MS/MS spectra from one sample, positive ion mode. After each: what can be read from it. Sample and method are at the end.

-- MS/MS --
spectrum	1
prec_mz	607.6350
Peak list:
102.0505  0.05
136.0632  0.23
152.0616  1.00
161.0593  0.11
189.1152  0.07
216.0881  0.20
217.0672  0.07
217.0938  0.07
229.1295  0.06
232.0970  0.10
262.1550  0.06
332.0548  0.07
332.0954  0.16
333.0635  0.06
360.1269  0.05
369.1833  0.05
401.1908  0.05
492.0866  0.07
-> Formula candidates: C41H83O2+ (28% of fragment height). RT = 2.6 min

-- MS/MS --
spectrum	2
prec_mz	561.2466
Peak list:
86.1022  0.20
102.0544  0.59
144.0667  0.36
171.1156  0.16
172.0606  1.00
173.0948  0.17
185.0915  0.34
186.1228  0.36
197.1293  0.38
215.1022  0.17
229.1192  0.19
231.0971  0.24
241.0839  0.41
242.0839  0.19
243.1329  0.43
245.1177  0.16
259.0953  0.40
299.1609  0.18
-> Small ions: 102.0544 C4H8NO2+. RT = 3.2 min

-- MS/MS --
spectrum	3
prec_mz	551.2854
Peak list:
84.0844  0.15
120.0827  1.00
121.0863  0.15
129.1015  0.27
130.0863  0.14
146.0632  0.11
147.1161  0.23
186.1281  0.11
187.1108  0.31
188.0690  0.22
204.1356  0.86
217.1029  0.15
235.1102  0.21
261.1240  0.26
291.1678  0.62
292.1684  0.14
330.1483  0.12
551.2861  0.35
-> C25H39N6O8+; most likely C25H38N6O8 as [M+H]+. No structure assigned. RT = 3.5 min.
Ranked candidates for C25H38N6O8 [M+H]+: CC(=O)NC(C)C(=O)NC(Cc1ccccc1)C(=O)NC(CO)C(=O)NCC(=O)NC(CCCCN)C(=O)O (in silico), p=0.23; something else, p=0.77
Peak formulas, by exact mass: 129.1015: C6H13N2O+; 130.0863: C6H12NO2+; 147.1161: C11H15+; 186.1281: C13H16N+; 187.1108: C13H15O+; 217.1029: C6H13N6O3+; 235.1102: C17H15O+; 261.1240: C14H17N2O3+; 330.1483: C22H20NO2+; 551.2861: precursor

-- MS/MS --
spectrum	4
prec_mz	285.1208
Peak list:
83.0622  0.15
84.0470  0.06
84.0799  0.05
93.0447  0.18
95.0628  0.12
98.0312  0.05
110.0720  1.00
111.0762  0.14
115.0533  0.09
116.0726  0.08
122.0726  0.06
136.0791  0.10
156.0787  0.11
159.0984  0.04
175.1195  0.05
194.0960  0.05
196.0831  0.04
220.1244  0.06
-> Mass differences fit C5H7NO3 to 156.0787. Small ions: 84.0799 C5H10N+. Formula candidates: C16H17N2O3+ (48% of fragment height). RT = 3.5 min

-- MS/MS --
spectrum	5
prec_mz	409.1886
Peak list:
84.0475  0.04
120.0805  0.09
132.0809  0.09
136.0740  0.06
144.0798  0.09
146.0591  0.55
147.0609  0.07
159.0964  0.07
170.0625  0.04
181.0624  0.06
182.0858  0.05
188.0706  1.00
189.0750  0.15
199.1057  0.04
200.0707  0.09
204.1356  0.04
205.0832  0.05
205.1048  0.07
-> Tentative composition C22H30KN2O3+. RT = 3.5 min.
Peak formulas, by exact mass: 120.0805: C8H10N+; 132.0809: C9H10N+; 144.0798: C10H10N+; 146.0591: C9H8NO+; 181.0624: C8H14KO2+; 188.0706: C11H10NO2+; 200.0707: C12H10NO2+

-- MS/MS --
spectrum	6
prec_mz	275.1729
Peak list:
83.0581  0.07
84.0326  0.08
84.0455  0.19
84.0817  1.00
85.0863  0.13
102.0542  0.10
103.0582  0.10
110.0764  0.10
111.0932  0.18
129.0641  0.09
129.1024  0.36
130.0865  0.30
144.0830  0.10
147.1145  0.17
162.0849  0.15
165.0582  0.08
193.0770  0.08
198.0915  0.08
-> Small ions: 102.0542 C4H8NO2+, 84.0817 C5H10N+, 84.0455 C4H6NO+. Often a marker: 84.0817 (lysine or pipecolate immonium), 84.0455 (glutamate or glutamine fragment); isomers are possible. Formula candidates: C16H23N2O2+ (49% of fragment height). RT = 3.6 min

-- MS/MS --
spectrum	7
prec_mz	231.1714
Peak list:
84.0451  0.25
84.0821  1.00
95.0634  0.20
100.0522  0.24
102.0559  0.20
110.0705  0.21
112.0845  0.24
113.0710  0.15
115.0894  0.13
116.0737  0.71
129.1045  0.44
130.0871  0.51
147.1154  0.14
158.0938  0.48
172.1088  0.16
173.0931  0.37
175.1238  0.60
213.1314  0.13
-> Small ions: 130.0871 C6H12NO2+, 113.0710 C5H9N2O+, 102.0559 C4H8NO2+, 84.0451 C4H6NO+. Often a marker: 84.0451 (glutamate or glutamine fragment); isomers are possible. RT = 3.6 min

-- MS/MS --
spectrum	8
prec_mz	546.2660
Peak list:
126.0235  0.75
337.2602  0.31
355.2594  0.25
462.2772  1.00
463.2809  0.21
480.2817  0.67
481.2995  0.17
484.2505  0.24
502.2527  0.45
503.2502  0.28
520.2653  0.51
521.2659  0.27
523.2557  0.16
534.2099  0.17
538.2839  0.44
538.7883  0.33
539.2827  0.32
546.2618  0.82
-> No annotation. RT = 3.9 min

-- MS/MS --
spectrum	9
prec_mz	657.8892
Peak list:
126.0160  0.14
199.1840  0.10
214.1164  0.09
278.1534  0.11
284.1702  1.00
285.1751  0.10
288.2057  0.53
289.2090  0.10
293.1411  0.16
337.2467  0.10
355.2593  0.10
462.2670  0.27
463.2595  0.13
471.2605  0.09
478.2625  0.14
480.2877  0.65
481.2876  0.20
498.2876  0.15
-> No confident match or formula. RT = 4.1 min

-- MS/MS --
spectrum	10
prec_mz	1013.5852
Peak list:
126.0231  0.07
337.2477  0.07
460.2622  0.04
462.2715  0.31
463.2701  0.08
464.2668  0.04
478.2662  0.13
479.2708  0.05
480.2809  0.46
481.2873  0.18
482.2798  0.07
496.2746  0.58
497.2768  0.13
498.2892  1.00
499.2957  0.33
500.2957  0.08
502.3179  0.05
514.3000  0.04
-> Tentative composition C52H89N2O13S2+. This ion alone may not settle the call. RT = 4.2 min.
Peak formulas, by exact mass: 337.2477: C19H33N2O3+

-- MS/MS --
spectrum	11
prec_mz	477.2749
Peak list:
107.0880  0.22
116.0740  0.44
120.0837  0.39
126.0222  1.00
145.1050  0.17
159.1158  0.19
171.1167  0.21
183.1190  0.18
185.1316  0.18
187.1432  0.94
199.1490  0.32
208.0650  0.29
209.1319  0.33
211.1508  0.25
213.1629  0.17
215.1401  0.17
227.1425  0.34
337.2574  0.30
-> Small ions: 171.1167 C13H15+. RT = 4.3 min

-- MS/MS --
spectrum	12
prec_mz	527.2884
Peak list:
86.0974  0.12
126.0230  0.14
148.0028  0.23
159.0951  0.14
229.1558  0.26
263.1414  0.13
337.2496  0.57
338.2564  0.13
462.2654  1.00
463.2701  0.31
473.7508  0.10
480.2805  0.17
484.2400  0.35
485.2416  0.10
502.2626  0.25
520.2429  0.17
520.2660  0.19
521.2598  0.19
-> Small ions: 86.0974 C5H12N+. RT = 4.5 min

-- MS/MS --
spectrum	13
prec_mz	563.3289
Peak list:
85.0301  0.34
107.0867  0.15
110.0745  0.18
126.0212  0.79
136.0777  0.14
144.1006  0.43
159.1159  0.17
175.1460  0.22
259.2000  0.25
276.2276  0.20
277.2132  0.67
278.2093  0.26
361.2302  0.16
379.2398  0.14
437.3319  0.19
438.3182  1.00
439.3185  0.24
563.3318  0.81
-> Not annotated. RT = 5.1 min

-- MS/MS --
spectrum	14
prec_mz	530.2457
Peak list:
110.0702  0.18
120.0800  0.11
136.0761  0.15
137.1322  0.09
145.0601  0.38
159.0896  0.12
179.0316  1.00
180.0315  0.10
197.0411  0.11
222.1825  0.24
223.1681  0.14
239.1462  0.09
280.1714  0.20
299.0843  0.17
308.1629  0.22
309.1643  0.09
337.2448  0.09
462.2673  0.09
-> Small ions: 145.0601 C5H9N2O3+, 137.1322 C10H17+, 136.0761 C8H10NO+. RT = 5.4 min

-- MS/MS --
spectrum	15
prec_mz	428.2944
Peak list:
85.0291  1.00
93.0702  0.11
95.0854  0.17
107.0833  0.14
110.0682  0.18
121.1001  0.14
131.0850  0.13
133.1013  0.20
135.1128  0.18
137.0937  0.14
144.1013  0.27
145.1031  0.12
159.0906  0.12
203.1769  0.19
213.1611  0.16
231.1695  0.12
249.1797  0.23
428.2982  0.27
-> Small ions: 133.1013 C10H13+, 131.0850 C10H11+, 95.0854 C7H11+, 93.0702 C7H9+, 85.0291 C4H5O2+. RT = 5.4 min

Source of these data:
Source: Mus musculus
Instrument: maXis
Study design: Antibiotic-treated mice were gavaged with individual bile acids (glycocholic, taurocholic, tyrosocholic, or a phenylalanocholic/leucocholic/tyrosocholic mix) or vehicle. Tissues and blood from many body sites were profiled by LC-MS to map bile acid distribution.
Background: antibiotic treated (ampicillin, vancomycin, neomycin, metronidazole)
Material: ileum
Method: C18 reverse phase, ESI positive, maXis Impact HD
Treatment: gavage of Taurocholic acid
Extract: methanol-water (7:3)
Health: healthy
Data set: Antibiotic Mice All Tissue
